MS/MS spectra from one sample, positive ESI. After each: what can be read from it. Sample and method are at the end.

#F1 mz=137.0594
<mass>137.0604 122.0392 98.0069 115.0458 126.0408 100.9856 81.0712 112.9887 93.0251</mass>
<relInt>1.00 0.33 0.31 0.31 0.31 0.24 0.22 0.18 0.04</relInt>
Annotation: Tentative composition C8H9O2+. This scan alone may not settle the call. tR 2.3 min.

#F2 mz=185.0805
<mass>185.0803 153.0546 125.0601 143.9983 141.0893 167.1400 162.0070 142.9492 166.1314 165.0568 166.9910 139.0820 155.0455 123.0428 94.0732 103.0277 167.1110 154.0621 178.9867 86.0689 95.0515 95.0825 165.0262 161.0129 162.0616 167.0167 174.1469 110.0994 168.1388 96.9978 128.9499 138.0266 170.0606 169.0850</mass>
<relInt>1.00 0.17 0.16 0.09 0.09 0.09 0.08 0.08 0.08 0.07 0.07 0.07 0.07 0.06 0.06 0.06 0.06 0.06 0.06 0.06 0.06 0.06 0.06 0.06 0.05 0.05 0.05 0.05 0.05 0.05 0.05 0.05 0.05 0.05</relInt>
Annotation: Tentative composition C9H13O4+. tR 2.3 min.

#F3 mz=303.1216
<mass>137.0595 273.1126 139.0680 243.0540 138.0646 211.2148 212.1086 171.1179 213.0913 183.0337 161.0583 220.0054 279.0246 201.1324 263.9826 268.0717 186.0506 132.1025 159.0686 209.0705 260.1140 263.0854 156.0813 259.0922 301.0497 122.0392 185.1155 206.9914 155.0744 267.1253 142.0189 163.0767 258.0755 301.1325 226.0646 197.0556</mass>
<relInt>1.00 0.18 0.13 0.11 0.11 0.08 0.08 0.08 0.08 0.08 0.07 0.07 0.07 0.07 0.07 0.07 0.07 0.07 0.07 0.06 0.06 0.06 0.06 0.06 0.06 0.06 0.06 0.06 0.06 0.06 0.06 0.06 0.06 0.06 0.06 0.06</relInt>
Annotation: Tentative composition C17H19O5+. tR 2.3 min.
Peak assignments: 137.0595: C8H9O2+; 161.0583: C10H9O2+; 163.0767: C10H11O2+; 171.1179: C13H15+; 213.0913: C14H13O2+ loss of C3H6O3; 273.1126: C16H17O4+ loss of CH2O

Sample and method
Organism or sample type: Homo sapiens
Acquired on: maXis (Bruker Daltonics maXis series)
Study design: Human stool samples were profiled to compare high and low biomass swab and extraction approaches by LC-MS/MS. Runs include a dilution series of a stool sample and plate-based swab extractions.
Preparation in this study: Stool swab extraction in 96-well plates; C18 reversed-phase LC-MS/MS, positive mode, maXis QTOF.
Run details: material: human stool
Data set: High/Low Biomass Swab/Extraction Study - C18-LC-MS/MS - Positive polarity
